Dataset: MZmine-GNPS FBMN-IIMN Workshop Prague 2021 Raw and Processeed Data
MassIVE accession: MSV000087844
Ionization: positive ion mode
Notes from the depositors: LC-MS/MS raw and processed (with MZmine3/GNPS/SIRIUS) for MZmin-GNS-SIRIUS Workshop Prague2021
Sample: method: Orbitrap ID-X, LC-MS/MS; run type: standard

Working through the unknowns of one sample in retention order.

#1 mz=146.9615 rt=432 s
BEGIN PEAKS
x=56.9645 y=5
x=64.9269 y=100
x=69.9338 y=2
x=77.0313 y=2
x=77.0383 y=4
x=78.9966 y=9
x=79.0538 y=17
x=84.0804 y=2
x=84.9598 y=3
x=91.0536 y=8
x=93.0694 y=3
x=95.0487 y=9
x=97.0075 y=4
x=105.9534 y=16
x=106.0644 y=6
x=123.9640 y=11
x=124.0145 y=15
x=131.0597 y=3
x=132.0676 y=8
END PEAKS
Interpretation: Formula: undetermined. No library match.

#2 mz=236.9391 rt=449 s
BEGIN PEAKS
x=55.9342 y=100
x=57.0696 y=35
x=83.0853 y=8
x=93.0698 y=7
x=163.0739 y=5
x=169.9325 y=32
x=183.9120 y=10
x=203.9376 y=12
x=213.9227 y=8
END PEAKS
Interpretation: Reads as inorganic or metal-containing ion.

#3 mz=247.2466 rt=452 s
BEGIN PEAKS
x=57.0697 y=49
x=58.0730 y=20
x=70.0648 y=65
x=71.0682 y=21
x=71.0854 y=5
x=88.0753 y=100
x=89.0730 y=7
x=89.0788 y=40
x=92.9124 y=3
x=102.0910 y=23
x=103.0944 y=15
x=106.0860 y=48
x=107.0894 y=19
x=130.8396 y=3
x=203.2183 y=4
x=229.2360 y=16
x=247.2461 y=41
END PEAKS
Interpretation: Ion formula C14H32NO2+; adduct and structure open. What was isolated is the M+1 isotope of that ion.

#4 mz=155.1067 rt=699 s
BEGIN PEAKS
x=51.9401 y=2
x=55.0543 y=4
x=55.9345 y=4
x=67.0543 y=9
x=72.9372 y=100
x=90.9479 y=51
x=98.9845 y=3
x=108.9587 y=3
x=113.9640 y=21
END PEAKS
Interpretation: Best ion formula, uncertain: C9H15O2+. Another ion of the same compound would help confirm this. Much of the strong signal is not assigned to this ion.

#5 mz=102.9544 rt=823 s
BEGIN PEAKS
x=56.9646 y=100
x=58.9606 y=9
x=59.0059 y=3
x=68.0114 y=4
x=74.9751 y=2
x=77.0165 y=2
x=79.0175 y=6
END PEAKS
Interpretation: Reads as inorganic or metal-containing ion.

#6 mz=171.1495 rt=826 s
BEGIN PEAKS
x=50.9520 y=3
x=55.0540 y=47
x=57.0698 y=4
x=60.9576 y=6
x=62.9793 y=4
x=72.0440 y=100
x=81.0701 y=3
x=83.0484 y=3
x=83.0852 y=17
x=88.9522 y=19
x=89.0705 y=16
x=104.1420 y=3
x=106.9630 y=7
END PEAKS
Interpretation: C9H19N2O+; most likely C9H18N2O as [M+H]+. No structure assigned. This scan alone may not settle the call.
Peak formulas, by exact mass: m/z 89.0705 C3H9N2O+; m/z 83.0852 C6H11+; m/z 72.0440 C3H6NO+; m/z 57.0698 C4H9+; m/z 55.0540 C4H7+
Ranked candidates for C9H18N2O [M+H]+: 36% 3-Cyclohexyl-1,1-dimethylurea, CN(C)C(=O)NC1CCCCC1; 64% none of these

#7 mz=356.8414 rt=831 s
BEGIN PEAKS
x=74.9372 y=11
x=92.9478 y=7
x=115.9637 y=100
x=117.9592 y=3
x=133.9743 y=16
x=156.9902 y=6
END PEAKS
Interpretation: Reads as inorganic or metal-containing ion.

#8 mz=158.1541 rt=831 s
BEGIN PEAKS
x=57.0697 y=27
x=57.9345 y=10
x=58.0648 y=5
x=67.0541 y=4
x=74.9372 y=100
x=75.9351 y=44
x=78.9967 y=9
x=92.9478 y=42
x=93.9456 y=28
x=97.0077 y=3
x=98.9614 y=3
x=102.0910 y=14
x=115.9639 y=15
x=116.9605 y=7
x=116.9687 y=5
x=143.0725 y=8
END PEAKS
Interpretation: Best ion formula, uncertain: C9H20NO+. Much of the strong signal is not assigned to this ion.

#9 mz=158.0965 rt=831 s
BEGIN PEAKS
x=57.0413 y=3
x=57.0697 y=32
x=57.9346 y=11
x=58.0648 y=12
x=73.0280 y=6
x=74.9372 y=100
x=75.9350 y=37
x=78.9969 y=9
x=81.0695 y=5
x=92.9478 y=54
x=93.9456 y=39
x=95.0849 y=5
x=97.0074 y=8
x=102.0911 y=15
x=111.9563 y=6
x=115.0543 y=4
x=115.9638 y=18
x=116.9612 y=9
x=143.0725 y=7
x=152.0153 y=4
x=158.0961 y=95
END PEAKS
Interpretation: Best ion formula, uncertain: C11H12N+. May be an in-source fragment. Much of the strong signal is not assigned to this ion.

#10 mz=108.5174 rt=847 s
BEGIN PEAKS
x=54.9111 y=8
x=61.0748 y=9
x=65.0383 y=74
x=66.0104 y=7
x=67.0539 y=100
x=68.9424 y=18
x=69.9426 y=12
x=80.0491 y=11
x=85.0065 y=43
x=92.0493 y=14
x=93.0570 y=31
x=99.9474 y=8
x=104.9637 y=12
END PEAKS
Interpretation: Formula: undetermined. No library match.

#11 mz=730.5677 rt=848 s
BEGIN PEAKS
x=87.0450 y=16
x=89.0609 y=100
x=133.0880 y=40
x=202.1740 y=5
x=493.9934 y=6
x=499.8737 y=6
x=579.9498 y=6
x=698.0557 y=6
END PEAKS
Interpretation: Best ion formula, uncertain: C37H80NO12+. This spectrum alone may not be enough to confirm it.

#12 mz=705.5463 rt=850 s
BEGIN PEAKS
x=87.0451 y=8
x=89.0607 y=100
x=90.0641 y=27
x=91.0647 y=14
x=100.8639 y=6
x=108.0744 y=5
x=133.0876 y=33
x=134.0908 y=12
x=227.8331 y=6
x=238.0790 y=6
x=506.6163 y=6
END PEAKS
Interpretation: Best ion formula, uncertain: C34H77N2O12+. Another ion of the same compound would help confirm this.

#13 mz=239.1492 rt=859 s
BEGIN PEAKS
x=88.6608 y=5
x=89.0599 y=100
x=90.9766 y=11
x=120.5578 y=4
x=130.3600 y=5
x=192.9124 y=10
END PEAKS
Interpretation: [M+H]+ of C10H22O6; best candidate, uncertain: pentaethylene glycol, OCCOCCOCCOCCOCCO.
Peak formulas, by exact mass: m/z 89.0599 C4H9O2+
Ranked candidates for C10H22O6 [M+H]+: 51% pentaethylene glycol, OCCOCCOCCOCCOCCO; 49% none of these

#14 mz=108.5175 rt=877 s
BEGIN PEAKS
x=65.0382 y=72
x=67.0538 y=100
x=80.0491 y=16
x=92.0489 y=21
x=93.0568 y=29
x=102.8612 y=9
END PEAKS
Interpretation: Formula: undetermined. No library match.

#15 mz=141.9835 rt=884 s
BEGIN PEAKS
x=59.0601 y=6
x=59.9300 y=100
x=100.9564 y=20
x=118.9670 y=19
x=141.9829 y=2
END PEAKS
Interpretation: Reads as inorganic or metal-containing ion.

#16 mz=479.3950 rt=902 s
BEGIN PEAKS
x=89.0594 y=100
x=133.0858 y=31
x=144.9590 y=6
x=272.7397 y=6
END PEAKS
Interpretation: [M+H]+ of C26H54O7; a weak lead is CCCCCCCCOCCOCCOCCOCCOCCOCCOCCCCCC or something close to it.
Ranked candidates for C26H54O7 [M+H]+: 28% 3,6,9,12,15,18-Hexaoxadotriacontan-1-ol, CCCCCCCCCCCCCCOCCOCCOCCOCCOCCOCCO; 5% CCCCCCCCCCOCCOCCOCCOCCOCCOCCCCCCO; 3% CCCCCCCCCCOCCOCCOCCOCCOCCOCCOCCCC; 3% CCCCCCCCOCCOCCOCCOCCOCCOCCOCCCCCC; 3% CCCCCCCCCCCCCCOCOCCCOCCOCCOCCOCCO; 58% none of these
